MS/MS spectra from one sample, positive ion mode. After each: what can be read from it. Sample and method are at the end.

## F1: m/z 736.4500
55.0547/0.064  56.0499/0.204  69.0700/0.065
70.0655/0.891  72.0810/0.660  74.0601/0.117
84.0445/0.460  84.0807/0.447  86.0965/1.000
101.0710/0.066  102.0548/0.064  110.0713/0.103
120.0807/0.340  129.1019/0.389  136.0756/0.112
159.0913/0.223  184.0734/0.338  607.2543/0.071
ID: Fragments with one fitting formula: 159.0913 C10H11N2+, 136.0756 C8H10NO+, 120.0807 C8H10N+, 110.0713 C5H8N3+, 102.0548 C4H8NO2+, 101.0710 C4H9N2O+, 86.0965 C5H12N+, 84.0807 C5H10N+, 84.0445 C4H6NO+, 74.0601 C3H8NO+, 72.0810 C4H10N+, 70.0655 C4H8N+, 69.0700 C5H9+, 56.0499 C3H6N+, 55.0547 C4H7+. Formula: undetermined. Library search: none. Observed at 298 s.

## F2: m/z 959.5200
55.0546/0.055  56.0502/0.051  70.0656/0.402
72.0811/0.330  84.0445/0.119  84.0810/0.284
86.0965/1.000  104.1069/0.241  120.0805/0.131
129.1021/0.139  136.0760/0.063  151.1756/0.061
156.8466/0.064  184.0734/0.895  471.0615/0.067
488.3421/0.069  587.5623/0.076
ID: Fragments with one fitting formula: 136.0760 C8H10NO+, 129.1021 C6H13N2O+, 120.0805 C8H10N+, 104.1069 C5H14NO+, 86.0965 C5H12N+, 84.0810 C5H10N+, 84.0445 C4H6NO+, 72.0811 C4H10N+, 70.0656 C4H8N+, 56.0502 C3H6N+, 55.0546 C4H7+. Formula: undetermined. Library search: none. Observed at 365 s.

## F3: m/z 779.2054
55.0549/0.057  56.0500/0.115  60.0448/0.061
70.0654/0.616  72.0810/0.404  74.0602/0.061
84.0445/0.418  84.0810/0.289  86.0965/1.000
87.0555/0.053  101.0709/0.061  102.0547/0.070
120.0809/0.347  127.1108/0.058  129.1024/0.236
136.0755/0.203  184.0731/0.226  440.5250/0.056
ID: Fragments with one fitting formula: 136.0755 C8H10NO+, 129.1024 C6H13N2O+, 120.0809 C8H10N+, 102.0547 C4H8NO2+, 101.0709 C4H9N2O+, 87.0555 C3H7N2O+, 86.0965 C5H12N+, 84.0810 C5H10N+, 84.0445 C4H6NO+, 74.0602 C3H8NO+, 72.0810 C4H10N+, 70.0654 C4H8N+, 60.0448 C2H6NO+, 56.0500 C3H6N+, 55.0549 C4H7+. Formula: undetermined. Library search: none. Observed at 309 s.

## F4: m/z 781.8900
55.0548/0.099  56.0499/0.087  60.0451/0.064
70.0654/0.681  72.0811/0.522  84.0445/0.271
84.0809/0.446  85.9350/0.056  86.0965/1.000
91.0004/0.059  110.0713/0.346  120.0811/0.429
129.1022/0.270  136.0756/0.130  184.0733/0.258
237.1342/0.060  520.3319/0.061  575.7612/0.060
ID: Fragments with one fitting formula: 136.0756 C8H10NO+, 129.1022 C6H13N2O+, 120.0811 C8H10N+, 110.0713 C5H8N3+, 86.0965 C5H12N+, 84.0809 C5H10N+, 84.0445 C4H6NO+, 72.0811 C4H10N+, 70.0654 C4H8N+, 60.0451 C2H6NO+, 56.0499 C3H6N+, 55.0548 C4H7+. Formula: undetermined. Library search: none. Observed at 330 s.

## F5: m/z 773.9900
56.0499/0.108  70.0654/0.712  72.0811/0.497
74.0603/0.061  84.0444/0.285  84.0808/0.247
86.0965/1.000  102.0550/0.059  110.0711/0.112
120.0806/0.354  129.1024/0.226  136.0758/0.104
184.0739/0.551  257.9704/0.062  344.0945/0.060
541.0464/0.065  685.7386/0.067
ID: Fragments with one fitting formula: 136.0758 C8H10NO+, 129.1024 C6H13N2O+, 120.0806 C8H10N+, 110.0711 C5H8N3+, 102.0550 C4H8NO2+, 86.0965 C5H12N+, 84.0808 C5H10N+, 84.0444 C4H6NO+, 74.0603 C3H8NO+, 72.0811 C4H10N+, 70.0654 C4H8N+, 56.0499 C3H6N+. Formula: undetermined. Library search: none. Observed at 306 s.

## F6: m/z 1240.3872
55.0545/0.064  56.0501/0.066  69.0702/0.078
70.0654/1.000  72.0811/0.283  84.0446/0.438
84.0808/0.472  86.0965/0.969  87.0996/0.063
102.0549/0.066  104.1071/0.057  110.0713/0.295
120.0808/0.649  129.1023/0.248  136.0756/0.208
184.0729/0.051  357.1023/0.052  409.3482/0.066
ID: Fragments with one fitting formula: 136.0756 C8H10NO+, 129.1023 C6H13N2O+, 120.0808 C8H10N+, 110.0713 C5H8N3+, 104.1071 C5H14NO+, 102.0549 C4H8NO2+, 86.0965 C5H12N+, 84.0808 C5H10N+, 84.0446 C4H6NO+, 72.0811 C4H10N+, 70.0654 C4H8N+, 69.0702 C5H9+, 56.0501 C3H6N+, 55.0545 C4H7+. Formula: undetermined. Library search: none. Observed at 290 s.

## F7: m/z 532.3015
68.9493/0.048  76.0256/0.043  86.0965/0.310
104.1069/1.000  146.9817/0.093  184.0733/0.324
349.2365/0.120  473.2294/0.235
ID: Ion C24H48NNaO8P+, likely [M+Na]+ of C24H48NO8P; structure open. Class: Glycerophospholipids. Observed at 289 s.
Fragment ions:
- 86.0965 = C5H12N+
- 104.1069 = C5H14NO+
- 146.9817 = C2H5NaO4P+
- 473.2294 = C21H39NaO8P+ loss of C3H9N

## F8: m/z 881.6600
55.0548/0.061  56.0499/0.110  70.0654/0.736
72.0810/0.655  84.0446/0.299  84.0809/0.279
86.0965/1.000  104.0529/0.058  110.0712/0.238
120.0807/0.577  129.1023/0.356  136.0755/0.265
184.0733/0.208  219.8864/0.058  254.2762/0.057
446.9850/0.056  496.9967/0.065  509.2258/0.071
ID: Fragments with one fitting formula: 129.1023 C6H13N2O+, 120.0807 C8H10N+, 110.0712 C5H8N3+, 86.0965 C5H12N+, 84.0809 C5H10N+, 84.0446 C4H6NO+, 72.0810 C4H10N+, 70.0654 C4H8N+, 56.0499 C3H6N+, 55.0548 C4H7+. Formula: undetermined. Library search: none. Observed at 316 s.

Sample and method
Sample origin: Mus musculus
MS platform: Q Exactive
Preparation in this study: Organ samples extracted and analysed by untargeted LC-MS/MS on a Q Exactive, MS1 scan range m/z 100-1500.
Sample metadata: sex: female
Dataset: ABX 3D Mouse Plates 22-28
Repository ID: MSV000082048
